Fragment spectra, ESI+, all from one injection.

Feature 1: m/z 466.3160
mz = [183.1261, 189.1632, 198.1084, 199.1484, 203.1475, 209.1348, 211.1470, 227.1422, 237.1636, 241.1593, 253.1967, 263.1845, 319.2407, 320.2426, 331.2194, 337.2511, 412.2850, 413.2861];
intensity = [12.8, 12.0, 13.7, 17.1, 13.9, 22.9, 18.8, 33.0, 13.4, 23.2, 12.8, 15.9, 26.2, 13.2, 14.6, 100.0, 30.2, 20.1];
label = ["", "C14H21+", "", "C15H19+", "", "", "C16H19+", "C16H19O+", "C18H21+", "C17H21O+", "C19H25+", "C13H27O5+", "C24H31+", "C16H34NO5+", "", "C24H33O+", "C26H38NO3+ (3 H2O lost)", "C23H41O6+ (C3H3N lost)"]
Which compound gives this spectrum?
Tentatively glycocholic acid, CC(CCC(=O)NCC(=O)O)C1CCC2C3C(O)CC4CC(O)CCC4(C)C3CC(O)C12C (C26H43NO6, [M+H]+). Class: Steroids and steroid derivatives. Estimated probability 0.61. Retention 4.4 min.
Candidates for C26H43NO6 [M+H]+, with the chance of each: glycocholic acid, CC(CCC(=O)NCC(=O)O)C1CCC2C3C(O)CC4CC(O)CCC4(C)C3CC(O)C12C (0.61) | CC(CCC(=O)NCC(=O)O)C1CCC2C3(O)CCC4CC(O)CCC4(C)C3CC(O)C12C (0.16) | CC(CCC(=O)O)C1CCC2C3C(O)CC4CC(O)CC(C(=O)CN)C4(C)C3CC(O)C12C (0.03) | something else (0.20)

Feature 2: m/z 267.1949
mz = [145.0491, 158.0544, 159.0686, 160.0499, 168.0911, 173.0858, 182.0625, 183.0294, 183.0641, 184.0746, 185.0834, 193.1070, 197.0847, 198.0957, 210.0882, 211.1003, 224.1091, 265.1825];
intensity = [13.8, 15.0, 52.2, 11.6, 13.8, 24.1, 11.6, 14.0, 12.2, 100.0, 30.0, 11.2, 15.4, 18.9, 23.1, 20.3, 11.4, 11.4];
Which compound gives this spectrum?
Unassigned. Retention 6.0 min.

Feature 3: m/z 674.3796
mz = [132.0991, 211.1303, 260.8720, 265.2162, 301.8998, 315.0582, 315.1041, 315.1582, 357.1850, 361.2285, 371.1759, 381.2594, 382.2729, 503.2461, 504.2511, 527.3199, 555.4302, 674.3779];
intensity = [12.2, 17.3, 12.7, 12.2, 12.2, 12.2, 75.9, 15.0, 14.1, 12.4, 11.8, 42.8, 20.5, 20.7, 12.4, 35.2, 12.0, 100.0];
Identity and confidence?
Tentatively Rha-Rha-C10-C10, CCCCCCCC(CC(=O)O)OC(=O)CC(CCCCCCC)OC1OC(C)C(O)C(O)C1OC1OC(C)C(O)C(O)C1O or a related isomer (C32H58O13, [M+Na]+). The selected precursor is its M+1 isotope peak. Estimated probability 0.52. Retention 6.9 min.

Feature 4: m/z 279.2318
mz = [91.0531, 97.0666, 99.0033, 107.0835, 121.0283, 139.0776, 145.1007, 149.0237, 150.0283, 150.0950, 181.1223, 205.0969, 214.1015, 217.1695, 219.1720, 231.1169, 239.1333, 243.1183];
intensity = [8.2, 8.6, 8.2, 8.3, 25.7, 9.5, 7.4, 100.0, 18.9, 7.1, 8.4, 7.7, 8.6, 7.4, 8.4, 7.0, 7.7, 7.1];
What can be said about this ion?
Tentative composition C18H31O2+. Much of the strong signal is not assigned to this ion. Retention 7.1 min.

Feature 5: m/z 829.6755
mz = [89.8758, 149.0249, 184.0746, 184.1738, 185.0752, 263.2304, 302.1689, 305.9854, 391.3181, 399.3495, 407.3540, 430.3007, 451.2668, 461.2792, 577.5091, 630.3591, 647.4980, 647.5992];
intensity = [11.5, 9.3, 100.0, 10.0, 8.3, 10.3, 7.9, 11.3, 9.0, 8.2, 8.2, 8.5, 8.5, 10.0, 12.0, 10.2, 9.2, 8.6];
label = ["", "", "C12H10NO+", "", "", "C13H31N2O3+", "", "", "", "", "", "", "", "C22H42N2O6P+", "", "", "C36H72O7P+", ""]
Which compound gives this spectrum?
Tentative composition C47H94N2O7P+. This scan alone may not settle the call. Estimated probability 0.71. Retention 8.2 min.

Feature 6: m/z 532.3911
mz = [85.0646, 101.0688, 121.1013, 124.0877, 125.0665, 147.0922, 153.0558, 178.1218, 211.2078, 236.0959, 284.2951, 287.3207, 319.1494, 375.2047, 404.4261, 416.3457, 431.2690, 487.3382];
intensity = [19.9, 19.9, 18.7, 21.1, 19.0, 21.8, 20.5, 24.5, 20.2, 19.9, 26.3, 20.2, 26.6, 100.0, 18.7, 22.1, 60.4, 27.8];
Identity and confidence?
By mass alone: 121.1013 C9H13+. Retention 10.2 min.

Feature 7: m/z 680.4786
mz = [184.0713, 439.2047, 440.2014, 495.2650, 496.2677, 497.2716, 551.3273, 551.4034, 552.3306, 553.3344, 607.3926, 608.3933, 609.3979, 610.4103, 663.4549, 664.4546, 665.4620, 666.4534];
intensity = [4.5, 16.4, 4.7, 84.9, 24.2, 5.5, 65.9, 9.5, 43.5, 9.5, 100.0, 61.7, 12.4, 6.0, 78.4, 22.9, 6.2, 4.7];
label = ["", "C26H32O4P+", "", "C30H40O4P+", "", "", "C34H48O4P+", "", "", "", "C38H56O4P+ (C4H11N lost)", "C38H57O4P+•", "", "", "C42H64O4P+ (NH3 lost)", "", "", ""]
Annotation?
[M+NH4]+ of C42H63O4P; probably Tris(2,4-di-tert-butylphenyl)phosphate, CC(C)(C)c1ccc(OP(=O)(Oc2ccc(C(C)(C)C)cc2C(C)(C)C)Oc2ccc(C(C)(C)C)cc2C(C)(C)C)c(C(C)(C)C)c1 or a near isomer. Class: Organic phosphoric acids and derivatives. Estimated probability 0.73. Retention 10.5 min.
Candidates for C42H63O4P [M+NH4]+, with the chance of each: Tris(2,4-di-tert-butylphenyl)phosphate, CC(C)(C)c1ccc(OP(=O)(Oc2ccc(C(C)(C)C)cc2C(C)(C)C)Oc2ccc(C(C)(C)C)cc2C(C)(C)C)c(C(C)(C)C)c1 (0.49) | something else (0.51)

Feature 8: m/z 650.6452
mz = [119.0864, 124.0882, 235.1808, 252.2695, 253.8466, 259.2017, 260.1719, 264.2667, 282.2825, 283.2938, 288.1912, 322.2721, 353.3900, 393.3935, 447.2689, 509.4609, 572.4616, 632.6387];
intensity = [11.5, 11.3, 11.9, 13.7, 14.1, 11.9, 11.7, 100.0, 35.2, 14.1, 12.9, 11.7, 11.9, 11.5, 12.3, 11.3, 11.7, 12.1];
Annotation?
Likely formula C42H83NO3 ([M+H]+, ion C42H84NO3+). Much of the strong signal is not assigned to this ion. Retention 10.9 min.

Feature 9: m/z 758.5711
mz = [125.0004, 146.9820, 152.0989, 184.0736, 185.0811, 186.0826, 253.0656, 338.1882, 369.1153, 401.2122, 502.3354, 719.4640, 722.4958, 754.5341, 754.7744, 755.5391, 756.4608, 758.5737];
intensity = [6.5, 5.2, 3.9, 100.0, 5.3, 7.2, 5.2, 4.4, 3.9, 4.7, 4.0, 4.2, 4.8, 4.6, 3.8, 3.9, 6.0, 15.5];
label = ["C2H6O4P+", "", "", "C5H15NO4P+", "C9H13O4+", "", "", "", "", "", "", "", "", "", "", "", "", "C42H81NO8P+ (precursor)"]
Annotation?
Likely the lipid PC 34:2 (C42H80NO8P, [M+H]+). Estimated probability 0.74. Retention 12.6 min.

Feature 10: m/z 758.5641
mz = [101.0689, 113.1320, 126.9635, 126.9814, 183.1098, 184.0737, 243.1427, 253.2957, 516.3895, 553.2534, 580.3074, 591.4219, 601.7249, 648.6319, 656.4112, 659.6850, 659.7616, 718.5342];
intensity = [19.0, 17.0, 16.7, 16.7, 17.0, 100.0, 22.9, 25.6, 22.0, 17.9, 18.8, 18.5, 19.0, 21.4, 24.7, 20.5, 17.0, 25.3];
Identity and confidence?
Tentative composition C42H81NO8P+. This scan alone may not settle the call. Much of the strong signal is not assigned to this ion. Retention 13.5 min.

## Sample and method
Species: Pseudomonas aeruginosa
Instrument: maXis
Study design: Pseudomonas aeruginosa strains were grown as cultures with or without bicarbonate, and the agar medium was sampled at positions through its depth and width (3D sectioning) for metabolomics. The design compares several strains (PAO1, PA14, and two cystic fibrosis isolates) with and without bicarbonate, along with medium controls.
This injection: treatment: no bicarbonate (control); strain: PACF08
Dataset: Bicarbonate and Pseudomonas 3D
Keywords: 3D Microbial culture
